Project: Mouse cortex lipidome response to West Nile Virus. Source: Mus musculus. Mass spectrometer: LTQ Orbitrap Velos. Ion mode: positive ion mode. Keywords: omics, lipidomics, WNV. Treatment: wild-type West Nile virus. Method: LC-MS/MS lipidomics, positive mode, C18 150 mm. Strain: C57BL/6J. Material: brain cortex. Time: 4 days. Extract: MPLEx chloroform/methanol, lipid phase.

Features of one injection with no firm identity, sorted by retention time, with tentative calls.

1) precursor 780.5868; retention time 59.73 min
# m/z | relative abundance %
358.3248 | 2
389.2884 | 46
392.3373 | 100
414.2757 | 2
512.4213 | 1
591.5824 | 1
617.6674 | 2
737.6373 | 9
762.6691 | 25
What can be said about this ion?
Best ion formula, uncertain: C45H83NO7P+.

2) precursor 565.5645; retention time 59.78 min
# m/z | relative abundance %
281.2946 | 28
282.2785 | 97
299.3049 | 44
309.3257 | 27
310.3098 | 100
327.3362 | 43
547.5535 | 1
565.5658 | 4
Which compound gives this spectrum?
Likely N-[2-(hexadecanoylamino)ethyl]octadecanamide, CCCCCCCCCCCCCCCCCC(=O)NCCNC(=O)CCCCCCCCCCCCCCC or a close isomer (C36H72N2O2, [M+H]+). Likely class: Fatty Acyls.
Chance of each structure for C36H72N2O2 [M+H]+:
- 0.73 N-[2-(hexadecanoylamino)ethyl]octadecanamide, CCCCCCCCCCCCCCCCCC(=O)NCCNC(=O)CCCCCCCCCCCCCCC
- 0.27 none of these

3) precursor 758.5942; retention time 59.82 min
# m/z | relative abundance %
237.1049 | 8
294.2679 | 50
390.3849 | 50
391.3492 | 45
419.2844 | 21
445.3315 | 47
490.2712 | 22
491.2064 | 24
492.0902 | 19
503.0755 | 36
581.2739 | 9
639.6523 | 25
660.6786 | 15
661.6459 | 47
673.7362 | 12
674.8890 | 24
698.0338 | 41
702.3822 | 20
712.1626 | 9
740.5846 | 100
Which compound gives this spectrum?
Precursor loses H2O to 740.5846. Best ion formula, uncertain: C43H83NO7P+. What was isolated is the M+2 isotope of that ion.

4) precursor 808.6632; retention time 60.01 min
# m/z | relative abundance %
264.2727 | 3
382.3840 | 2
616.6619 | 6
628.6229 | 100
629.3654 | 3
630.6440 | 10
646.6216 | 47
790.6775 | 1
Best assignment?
Ion C48H90NO8+, likely [M+H]+ of C48H89NO8; structure open. Likely class: Sphingolipids. This scan alone may not settle the call.

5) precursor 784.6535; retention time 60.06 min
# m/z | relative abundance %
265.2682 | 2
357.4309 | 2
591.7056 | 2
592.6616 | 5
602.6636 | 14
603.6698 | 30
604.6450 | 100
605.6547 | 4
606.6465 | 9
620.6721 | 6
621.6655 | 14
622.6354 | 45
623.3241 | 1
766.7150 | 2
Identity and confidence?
Best ion formula, uncertain: C46H88NO8+. What was isolated is the M+2 isotope of that ion.

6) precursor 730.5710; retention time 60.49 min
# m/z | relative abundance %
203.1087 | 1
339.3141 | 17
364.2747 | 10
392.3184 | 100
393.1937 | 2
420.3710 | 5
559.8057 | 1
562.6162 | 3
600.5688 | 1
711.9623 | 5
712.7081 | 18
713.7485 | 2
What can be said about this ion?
Best ion formula, uncertain: C41H81NO7P+.

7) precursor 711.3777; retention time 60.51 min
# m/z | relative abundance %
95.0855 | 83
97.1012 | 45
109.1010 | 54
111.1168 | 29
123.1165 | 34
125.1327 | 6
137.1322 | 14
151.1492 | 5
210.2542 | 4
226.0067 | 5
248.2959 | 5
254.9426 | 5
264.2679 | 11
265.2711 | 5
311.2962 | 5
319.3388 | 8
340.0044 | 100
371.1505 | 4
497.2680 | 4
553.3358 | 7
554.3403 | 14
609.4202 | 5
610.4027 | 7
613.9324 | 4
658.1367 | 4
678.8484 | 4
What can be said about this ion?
Fragments with one fitting formula: 123.1165 C9H15+, 111.1168 C8H15+, 109.1010 C8H13+, 97.1012 C7H13+, 95.0855 C7H11+. Formula: undetermined. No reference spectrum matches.

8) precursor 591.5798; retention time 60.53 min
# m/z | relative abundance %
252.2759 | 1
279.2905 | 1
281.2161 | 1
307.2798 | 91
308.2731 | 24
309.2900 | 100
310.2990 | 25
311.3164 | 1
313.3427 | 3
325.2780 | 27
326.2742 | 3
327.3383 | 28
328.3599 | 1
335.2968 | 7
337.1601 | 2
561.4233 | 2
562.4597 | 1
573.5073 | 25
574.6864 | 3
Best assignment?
Best ion formula, uncertain: C38H75N2O2+.

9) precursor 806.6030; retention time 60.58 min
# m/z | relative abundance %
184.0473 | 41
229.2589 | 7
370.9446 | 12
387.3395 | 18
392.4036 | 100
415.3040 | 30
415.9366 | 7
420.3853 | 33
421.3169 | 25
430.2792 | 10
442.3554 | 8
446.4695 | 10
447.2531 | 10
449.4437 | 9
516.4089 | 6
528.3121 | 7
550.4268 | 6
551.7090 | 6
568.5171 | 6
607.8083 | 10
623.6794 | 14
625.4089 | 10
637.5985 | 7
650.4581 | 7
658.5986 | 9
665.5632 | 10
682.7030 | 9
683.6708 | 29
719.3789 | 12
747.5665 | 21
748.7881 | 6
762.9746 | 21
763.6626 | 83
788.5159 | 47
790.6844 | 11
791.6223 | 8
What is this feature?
Ion formula C47H85NO7P+; adduct and structure open. This scan alone may not settle the call.

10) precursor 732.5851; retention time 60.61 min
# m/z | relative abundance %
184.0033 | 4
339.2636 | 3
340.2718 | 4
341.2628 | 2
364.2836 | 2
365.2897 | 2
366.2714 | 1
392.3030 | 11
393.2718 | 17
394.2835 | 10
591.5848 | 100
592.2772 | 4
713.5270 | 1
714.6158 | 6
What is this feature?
Ion C41H83NO7P+, likely [M+H]+ of C41H82NO7P; structure open. Likely class: Glycerophospholipids. This scan alone may not settle the call.

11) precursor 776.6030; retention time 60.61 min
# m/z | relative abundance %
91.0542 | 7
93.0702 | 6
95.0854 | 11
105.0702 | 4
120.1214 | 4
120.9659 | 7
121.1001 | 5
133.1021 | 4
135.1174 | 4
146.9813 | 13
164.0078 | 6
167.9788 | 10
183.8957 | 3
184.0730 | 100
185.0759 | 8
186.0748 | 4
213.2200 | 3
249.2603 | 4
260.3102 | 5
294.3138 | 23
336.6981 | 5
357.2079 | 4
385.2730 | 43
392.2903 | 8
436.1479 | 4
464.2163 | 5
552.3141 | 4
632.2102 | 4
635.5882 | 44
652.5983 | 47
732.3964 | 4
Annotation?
Precursor loses C2H8NO4P to 635.5882. Fragments with one fitting formula: 95.0854 C7H11+, 93.0702 C7H9+, 91.0542 C7H7+. Formula: undetermined. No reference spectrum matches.

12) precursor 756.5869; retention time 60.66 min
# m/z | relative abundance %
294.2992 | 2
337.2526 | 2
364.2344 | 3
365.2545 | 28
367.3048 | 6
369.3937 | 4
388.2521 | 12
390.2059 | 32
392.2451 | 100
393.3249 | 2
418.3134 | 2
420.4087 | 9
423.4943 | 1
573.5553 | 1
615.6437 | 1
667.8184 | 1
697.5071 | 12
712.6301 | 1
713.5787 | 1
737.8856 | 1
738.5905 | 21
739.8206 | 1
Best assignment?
Ion formula C43H83NO7P+; adduct and structure open. Likely class: Glycerophospholipids. This scan alone may not settle the call.

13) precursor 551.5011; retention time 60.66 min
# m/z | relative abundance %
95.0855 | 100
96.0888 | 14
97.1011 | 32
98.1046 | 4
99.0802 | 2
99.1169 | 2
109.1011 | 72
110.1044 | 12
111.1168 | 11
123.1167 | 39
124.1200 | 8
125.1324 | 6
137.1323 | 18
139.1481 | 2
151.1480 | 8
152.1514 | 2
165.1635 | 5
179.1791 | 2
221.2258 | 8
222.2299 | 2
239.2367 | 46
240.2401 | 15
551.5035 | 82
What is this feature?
Fragments: 239.2367 C16H31O+, 123.1167 C9H15+, 109.1011 C8H13+, 95.0855 C7H11+. Ion formula C35H67O4+; adduct and structure open. Likely class: Glycerolipids.

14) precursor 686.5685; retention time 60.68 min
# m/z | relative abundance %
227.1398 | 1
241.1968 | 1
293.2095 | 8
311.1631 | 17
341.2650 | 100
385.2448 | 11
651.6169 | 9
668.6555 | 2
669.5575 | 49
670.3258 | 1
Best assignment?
Best ion formula, uncertain: C43H76NO5+. This scan alone may not settle the call. Much of the strong signal is not assigned to this ion.

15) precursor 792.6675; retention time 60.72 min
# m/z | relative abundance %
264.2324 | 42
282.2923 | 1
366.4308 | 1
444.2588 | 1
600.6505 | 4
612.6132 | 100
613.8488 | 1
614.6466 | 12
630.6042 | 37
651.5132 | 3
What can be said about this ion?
Ion formula C48H90NO7+; adduct and structure open. This scan alone may not settle the call.

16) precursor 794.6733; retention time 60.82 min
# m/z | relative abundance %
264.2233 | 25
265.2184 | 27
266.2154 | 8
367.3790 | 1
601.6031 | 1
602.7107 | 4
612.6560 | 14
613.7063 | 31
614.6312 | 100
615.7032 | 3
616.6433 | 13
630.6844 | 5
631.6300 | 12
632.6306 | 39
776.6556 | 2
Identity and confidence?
Best ion formula, uncertain: C48H90NO7+. What was isolated is the M+2 isotope of that ion.
